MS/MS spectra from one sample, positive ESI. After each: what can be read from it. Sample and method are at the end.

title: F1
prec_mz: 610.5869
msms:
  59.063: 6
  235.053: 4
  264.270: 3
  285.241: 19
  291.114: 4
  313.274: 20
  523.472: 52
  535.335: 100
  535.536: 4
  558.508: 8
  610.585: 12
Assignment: Reads as inorganic or metal-containing ion. This scan alone may not settle the call. Observed at 7.3 min.

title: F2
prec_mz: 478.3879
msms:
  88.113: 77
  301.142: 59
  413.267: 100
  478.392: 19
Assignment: Best ion formula, uncertain: C29H52NO4+. This scan alone may not settle the call. Some main peaks are unassigned, so the spectrum may be mixed. Observed at 7.7 min.

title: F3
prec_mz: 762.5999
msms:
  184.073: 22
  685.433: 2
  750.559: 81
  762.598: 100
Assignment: Best ion formula, uncertain: C42H85NO8P+. Observed at 7.6 min.

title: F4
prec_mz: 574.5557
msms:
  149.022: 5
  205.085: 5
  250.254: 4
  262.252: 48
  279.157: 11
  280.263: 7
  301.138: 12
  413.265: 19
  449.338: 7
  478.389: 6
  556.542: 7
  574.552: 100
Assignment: Tentatively the lipid Cer 38:2;O2 (C38H73NO3, [M+H-H2O]+). Observed at 7.5 min.
Assigned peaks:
- m/z 250.254 C17H32N+
- m/z 262.252 C18H32N+
- m/z 280.263 C18H34NO+
- m/z 556.542 C38H70NO+ (loss of H2O)
- m/z 574.552 C38H72NO2+ precursor

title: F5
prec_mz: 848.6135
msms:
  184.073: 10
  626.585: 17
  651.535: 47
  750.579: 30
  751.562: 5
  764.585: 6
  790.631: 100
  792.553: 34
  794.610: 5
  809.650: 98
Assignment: Best ion formula, uncertain: C49H87NO8P+. Observed at 7.6 min.

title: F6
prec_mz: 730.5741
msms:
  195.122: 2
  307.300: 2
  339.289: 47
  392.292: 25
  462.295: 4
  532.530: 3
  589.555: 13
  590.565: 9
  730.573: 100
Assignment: Tentatively the lipid PE O-36:2 (C41H80NO7P, [M+H]+). Observed at 7.6 min.
Assigned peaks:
- m/z 307.300 C21H39O+
- m/z 339.289 C21H39O3+
- m/z 392.292 C20H43NO4P+
- m/z 589.555 C39H73O3+ (loss of C2H8NO4P)
- m/z 590.565 C35H77NO3P+ (loss of C6H4O4)
- m/z 730.573 C41H81NO7P+ precursor

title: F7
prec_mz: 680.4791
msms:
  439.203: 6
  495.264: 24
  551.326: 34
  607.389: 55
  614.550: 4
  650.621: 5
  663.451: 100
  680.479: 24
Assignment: [M+NH4]+ of C42H63O4P; best candidate, uncertain: Tris(2,4-di-tert-butylphenyl)phosphate, CC(C)(C)c1ccc(OP(=O)(Oc2ccc(C(C)(C)C)cc2C(C)(C)C)Oc2ccc(C(C)(C)C)cc2C(C)(C)C)c(C(C)(C)C)c1. Likely class: Organic phosphoric acids and derivatives. Observed at 7.5 min.
Assigned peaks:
- m/z 439.203 C26H32O4P+
- m/z 495.264 C30H40O4P+ (loss of C12H27N)
- m/z 551.326 C34H48O4P+ (loss of C8H19N)
- m/z 607.389 C38H56O4P+ (loss of C4H11N)
- m/z 663.451 C42H64O4P+ (loss of NH3)
- m/z 680.479 C42H67NO4P+ precursor
Ranked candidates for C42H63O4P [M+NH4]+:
- Tris(2,4-di-tert-butylphenyl)phosphate, CC(C)(C)c1ccc(OP(=O)(Oc2ccc(C(C)(C)C)cc2C(C)(C)C)Oc2ccc(C(C)(C)C)cc2C(C)(C)C)c(C(C)(C)C)c1 (0.53)
- tris(3,5-ditert-butylphenyl) phosphate, CC(C)(C)c1cc(OP(=O)(Oc2cc(C(C)(C)C)cc(C(C)(C)C)c2)Oc2cc(C(C)(C)C)cc(C(C)(C)C)c2)cc(C(C)(C)C)c1 (0.04)
- not listed (0.43)

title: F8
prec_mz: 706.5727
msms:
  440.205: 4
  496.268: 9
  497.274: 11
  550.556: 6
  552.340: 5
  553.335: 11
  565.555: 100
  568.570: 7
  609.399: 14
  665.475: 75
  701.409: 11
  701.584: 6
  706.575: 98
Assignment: Best ion formula, uncertain: C39H81NO7P+. Observed at 7.6 min.

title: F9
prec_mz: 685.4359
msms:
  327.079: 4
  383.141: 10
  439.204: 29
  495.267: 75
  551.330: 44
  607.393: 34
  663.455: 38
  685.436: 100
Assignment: [M+Na]+ of C42H63O4P; best candidate, uncertain: Tris(2,4-di-tert-butylphenyl)phosphate, CC(C)(C)c1ccc(OP(=O)(Oc2ccc(C(C)(C)C)cc2C(C)(C)C)Oc2ccc(C(C)(C)C)cc2C(C)(C)C)c(C(C)(C)C)c1. Likely class: Organic phosphoric acids and derivatives. Observed at 7.6 min.
Assigned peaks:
- m/z 383.141 C22H24O4P+
- m/z 439.204 C26H32O4P+
- m/z 495.267 C30H40O4P+ (loss of C12H23Na)
- m/z 551.330 C34H48O4P+ (loss of C8H15Na)
- m/z 607.393 C38H56O4P+ (loss of C4H7Na)
- m/z 685.436 C42H63NaO4P+ precursor
Ranked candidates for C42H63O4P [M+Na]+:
- Tris(2,4-di-tert-butylphenyl)phosphate, CC(C)(C)c1ccc(OP(=O)(Oc2ccc(C(C)(C)C)cc2C(C)(C)C)Oc2ccc(C(C)(C)C)cc2C(C)(C)C)c(C(C)(C)C)c1 (0.63)
- tris(3,5-ditert-butylphenyl) phosphate, CC(C)(C)c1cc(OP(=O)(Oc2cc(C(C)(C)C)cc(C(C)(C)C)c2)Oc2cc(C(C)(C)C)cc(C(C)(C)C)c2)cc(C(C)(C)C)c1 (0.05)
- not listed (0.32)

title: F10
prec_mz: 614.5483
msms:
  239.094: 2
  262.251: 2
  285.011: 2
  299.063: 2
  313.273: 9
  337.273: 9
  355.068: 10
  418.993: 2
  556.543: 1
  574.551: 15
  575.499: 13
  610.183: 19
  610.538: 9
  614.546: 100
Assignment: Best ion formula, uncertain: C38H73NNaO3+. This scan alone may not settle the call. Observed at 7.5 min.

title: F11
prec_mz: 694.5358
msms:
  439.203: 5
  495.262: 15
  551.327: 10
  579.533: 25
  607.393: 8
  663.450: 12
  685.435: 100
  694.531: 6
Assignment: Best ion formula, uncertain: C37H77NO8P+. This scan alone may not settle the call. Some main peaks are unassigned, so the spectrum may be mixed. Observed at 7.6 min.

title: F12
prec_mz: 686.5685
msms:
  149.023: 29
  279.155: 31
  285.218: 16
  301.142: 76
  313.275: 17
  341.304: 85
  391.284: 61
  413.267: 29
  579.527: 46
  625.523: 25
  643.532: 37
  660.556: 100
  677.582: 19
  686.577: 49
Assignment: Best ion formula, uncertain: C43H76NO5+. This scan alone may not settle the call. Observed at 7.7 min.
Assigned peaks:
- m/z 149.023 C8H5O3+
- m/z 301.142 C18H21O4+
- m/z 313.275 C22H35N+•
- m/z 341.304 C21H41O3+
- m/z 391.284 C24H39O4+
- m/z 643.532 C41H71O5+ (loss of C2H5N)
- m/z 660.556 C41H74NO5+ (loss of C2H2)
- m/z 686.577 C43H76NO5+ precursor

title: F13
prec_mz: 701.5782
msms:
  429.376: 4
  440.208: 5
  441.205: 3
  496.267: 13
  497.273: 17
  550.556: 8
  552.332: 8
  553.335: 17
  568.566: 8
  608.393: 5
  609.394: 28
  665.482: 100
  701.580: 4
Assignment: Best ion formula, uncertain: C43H77N2O5+. Another ion of the same compound would help confirm this. Some main peaks are unassigned, so the spectrum may be mixed. Observed at 7.6 min.

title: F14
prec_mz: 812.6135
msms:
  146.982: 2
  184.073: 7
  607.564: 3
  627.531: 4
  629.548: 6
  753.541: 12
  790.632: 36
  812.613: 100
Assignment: Ion formula C44H88NNaO8P+; adduct and structure open. Observed at 7.7 min.

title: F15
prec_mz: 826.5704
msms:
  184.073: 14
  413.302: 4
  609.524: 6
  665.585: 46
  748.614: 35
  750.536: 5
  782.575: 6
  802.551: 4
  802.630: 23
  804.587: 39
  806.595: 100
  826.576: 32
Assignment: Best ion formula, uncertain: C47H82NNaO7P+. Another ion of the same compound would help confirm this. Some main peaks are unassigned, so the spectrum may be mixed. Observed at 7.5 min.

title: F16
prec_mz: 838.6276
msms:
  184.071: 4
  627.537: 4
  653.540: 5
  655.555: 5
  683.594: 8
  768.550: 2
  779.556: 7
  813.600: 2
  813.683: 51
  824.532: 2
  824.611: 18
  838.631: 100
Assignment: Best ion formula, uncertain: C46H90NNaO8P+. This scan alone may not settle the call. Observed at 7.8 min.

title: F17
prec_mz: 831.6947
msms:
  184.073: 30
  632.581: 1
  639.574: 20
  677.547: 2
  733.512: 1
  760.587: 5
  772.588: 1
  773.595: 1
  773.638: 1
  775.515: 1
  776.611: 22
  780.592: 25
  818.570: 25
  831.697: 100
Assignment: Best ion formula, uncertain: C47H96N2O7P+. This scan alone may not settle the call. Observed at 7.4 min.

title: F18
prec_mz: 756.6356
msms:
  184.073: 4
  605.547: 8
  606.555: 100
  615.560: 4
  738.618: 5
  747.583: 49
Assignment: Best ion formula, uncertain: C44H86NO8+. This scan alone may not settle the call. Observed at 7.4 min.
Assigned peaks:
- m/z 605.547 C39H73O4+ (loss of C5H13NO4)

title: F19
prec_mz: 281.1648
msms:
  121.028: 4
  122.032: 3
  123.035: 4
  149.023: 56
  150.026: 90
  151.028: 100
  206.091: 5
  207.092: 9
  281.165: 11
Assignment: Best ion formula, uncertain: C16H23O4+. The selected precursor is its M+2 isotope peak. Observed at 7.7 min.

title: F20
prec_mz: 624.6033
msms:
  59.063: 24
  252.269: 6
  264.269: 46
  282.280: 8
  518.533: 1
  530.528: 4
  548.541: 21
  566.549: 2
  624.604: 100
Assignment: Reads as inorganic or metal-containing ion. This scan alone may not settle the call. Observed at 7.4 min.

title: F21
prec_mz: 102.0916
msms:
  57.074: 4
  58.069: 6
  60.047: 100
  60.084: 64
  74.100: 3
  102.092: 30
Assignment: Best ion formula, uncertain: C5H12NO+. Observed at 7.7 min.

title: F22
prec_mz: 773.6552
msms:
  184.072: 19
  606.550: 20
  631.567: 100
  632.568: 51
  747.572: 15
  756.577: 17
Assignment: Best ion formula, uncertain: C44H90N2O6P+. This scan alone may not settle the call. Observed at 7.4 min.

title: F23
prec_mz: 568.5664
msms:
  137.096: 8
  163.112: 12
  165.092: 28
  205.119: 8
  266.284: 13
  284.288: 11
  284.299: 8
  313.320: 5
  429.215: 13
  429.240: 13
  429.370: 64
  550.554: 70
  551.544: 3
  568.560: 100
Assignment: Mass differences fit H2O to 550.554. Low-mass fragments fit 163.112 C11H15O+, 137.096 C9H13O+. Observed at 7.6 min.

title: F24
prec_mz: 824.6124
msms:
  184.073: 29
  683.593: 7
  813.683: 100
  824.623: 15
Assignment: Best ion formula, uncertain: C47H87NO8P+. Some main peaks are unassigned, so the spectrum may be mixed. Observed at 7.8 min.

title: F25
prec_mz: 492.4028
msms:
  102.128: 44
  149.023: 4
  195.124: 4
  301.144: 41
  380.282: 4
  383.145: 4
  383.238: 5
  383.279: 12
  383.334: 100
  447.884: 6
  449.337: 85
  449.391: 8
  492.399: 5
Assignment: Best ion formula, uncertain: C30H54NO4+. This scan alone may not settle the call. Observed at 7.8 min.

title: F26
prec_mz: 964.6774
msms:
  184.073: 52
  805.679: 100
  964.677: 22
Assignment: C58H95NO8P+; most likely C58H94NO8P as [M+H]+. No structure assigned. Observed at 7.3 min.
Assigned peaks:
- m/z 184.073 C5H15NO4P+
- m/z 964.677 C58H95NO8P+ precursor

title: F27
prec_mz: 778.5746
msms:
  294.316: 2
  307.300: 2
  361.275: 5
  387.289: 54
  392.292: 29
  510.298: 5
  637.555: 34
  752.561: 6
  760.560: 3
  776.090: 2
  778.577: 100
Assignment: Tentatively the lipid PE O-40:6 (C45H80NO7P, [M+H]+). Observed at 7.3 min.
Assigned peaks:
- m/z 307.300 C21H39O+
- m/z 361.275 C23H37O3+
- m/z 387.289 C25H39O3+
- m/z 510.298 C27H45NO6P+
- m/z 637.555 C43H73O3+ (loss of C2H8NO4P)
- m/z 752.561 C43H79NO7P+ (loss of C2H2)
- m/z 760.560 C45H79NO6P+ (loss of H2O)
- m/z 778.577 C45H81NO7P+ precursor

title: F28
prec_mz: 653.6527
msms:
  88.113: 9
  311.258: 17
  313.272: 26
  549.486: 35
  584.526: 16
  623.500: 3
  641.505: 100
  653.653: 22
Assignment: Reads as inorganic or metal-containing ion. This scan alone may not settle the call. Observed at 7.4 min.

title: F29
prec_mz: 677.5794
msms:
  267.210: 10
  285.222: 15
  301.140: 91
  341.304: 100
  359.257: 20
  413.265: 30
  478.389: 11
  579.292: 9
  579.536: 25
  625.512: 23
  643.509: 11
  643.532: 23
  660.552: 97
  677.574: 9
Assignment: Best ion formula, uncertain: C41H77N2O5+. Another ion of the same compound would help confirm this. Observed at 7.7 min.
Assigned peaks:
- m/z 267.210 C20H27+
- m/z 285.222 C20H29O+
- m/z 341.304 C21H41O3+
- m/z 359.257 C23H35O3+
- m/z 478.389 C29H52NO4+ (loss of C12H25NO)
- m/z 579.536 C37H71O4+ (loss of C4H6N2O)
- m/z 660.552 C41H74NO5+ (loss of NH3)

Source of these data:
Sample origin: Mus musculus
This injection: genotype: Abca1/Abcg1 double knockout, rod specific; material: retinal tissue; time: 1 year old
Dataset: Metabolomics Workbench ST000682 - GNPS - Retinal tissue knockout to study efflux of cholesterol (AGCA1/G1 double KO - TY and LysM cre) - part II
